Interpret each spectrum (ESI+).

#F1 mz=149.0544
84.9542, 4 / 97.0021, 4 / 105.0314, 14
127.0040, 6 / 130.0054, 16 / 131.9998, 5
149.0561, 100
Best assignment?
Best ion formula, uncertain: C4H9N2O4+. A better scan would help confirm this. Elutes at 0.1 min.

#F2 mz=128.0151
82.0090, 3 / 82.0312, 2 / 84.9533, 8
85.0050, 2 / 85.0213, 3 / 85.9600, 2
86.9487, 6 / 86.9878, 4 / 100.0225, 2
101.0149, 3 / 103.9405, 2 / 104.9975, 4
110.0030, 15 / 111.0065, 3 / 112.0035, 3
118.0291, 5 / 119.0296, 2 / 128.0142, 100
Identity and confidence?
Neutral losses: H2O to 110.0030, CH2O2 to 82.0090. No formula scored well. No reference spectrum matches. Elutes at 0.2 min.

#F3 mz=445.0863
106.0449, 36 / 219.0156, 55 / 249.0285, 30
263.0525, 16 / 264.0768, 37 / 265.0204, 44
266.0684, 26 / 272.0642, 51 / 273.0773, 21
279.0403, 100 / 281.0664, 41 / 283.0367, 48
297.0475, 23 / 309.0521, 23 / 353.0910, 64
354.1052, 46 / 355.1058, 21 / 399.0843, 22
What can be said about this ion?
Likely metal adduct ion. Elutes at 0.2 min.

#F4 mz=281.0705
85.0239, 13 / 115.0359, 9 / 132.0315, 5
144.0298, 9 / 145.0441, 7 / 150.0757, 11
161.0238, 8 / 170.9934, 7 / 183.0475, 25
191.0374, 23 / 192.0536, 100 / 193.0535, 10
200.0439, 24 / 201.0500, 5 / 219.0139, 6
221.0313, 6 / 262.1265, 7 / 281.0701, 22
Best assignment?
Reads as calcium adduct ion (CaC12H17O5+). Elutes at 0.3 min.

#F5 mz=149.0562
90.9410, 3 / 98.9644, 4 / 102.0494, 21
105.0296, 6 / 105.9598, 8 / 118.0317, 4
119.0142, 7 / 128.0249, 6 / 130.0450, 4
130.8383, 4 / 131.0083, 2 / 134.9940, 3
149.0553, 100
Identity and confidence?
Best ion formula, uncertain: C7H10NaO2+. A better scan would help confirm this. Elutes at 0.3 min.

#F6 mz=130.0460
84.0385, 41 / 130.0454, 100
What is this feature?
Composition C3H9NNaO3+; not identified further. A better scan would help confirm this. Elutes at 0.3 min.

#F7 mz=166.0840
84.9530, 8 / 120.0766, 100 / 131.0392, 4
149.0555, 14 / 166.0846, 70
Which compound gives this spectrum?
Tentative formulas, best first: C7H13NNaO2+ (score 0.09, explains 47%). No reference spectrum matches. Elutes at 0.7 min.

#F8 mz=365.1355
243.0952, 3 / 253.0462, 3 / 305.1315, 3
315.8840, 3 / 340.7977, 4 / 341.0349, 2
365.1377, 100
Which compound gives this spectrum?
Best ion formula, uncertain: C20H22NaO5+. This ion alone may not settle the call. Elutes at 1.0 min.

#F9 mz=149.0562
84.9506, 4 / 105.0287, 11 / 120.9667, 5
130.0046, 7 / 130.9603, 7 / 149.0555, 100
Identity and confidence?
Best ion formula, uncertain: C7H10NaO2+. A better scan would help confirm this. Elutes at 1.3 min.

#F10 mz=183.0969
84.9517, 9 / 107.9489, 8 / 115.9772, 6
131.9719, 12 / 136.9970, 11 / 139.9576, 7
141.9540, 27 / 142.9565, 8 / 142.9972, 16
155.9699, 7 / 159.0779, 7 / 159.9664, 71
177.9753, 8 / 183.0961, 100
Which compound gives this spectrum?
Likely inorganic or metal-containing ion. A better scan would help confirm this. Elutes at 1.4 min.

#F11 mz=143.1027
82.0669, 3 / 84.9500, 3 / 85.0568, 9
89.0500, 2 / 97.0965, 10 / 100.9385, 3
101.9418, 3 / 103.0707, 4 / 106.9362, 3
107.0801, 17 / 108.0803, 4 / 113.9590, 4
125.0652, 5 / 125.0923, 57 (C6H14NaO+ loss of H2O) / 126.0932, 12
138.9856, 4 / 143.1033, 100 (C6H16NaO2+ precursor)
What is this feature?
Best ion formula, uncertain: C6H16NaO2+. This ion alone may not settle the call. Elutes at 1.5 min.

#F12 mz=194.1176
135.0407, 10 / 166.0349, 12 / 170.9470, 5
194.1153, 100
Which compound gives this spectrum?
Best ion formula, uncertain: C11H16NO2+. Elutes at 1.8 min.

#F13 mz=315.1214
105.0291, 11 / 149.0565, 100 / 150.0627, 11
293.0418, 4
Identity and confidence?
Best ion formula, uncertain: C18H19O5+. A better scan would help confirm this. Much of the strong signal is not assigned to this ion. Elutes at 2.0 min.

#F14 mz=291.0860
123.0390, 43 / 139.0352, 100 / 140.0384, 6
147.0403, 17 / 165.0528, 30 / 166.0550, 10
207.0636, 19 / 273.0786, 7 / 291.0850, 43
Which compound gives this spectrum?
Composition C15H15O6+; not identified further. A better scan would help confirm this. Much of the strong signal is not assigned to this ion. Elutes at 2.1 min.

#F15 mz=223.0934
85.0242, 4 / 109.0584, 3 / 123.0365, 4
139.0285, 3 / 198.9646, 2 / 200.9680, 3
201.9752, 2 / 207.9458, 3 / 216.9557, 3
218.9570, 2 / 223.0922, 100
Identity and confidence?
Best ion formula, uncertain: C10H16NaO4+. A better scan would help confirm this. Elutes at 2.1 min.

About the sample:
Species: Homo sapiens
Mass spectrometer: maXis
Clinical group: healthy
Material: feces
Title: DrugMetabolism
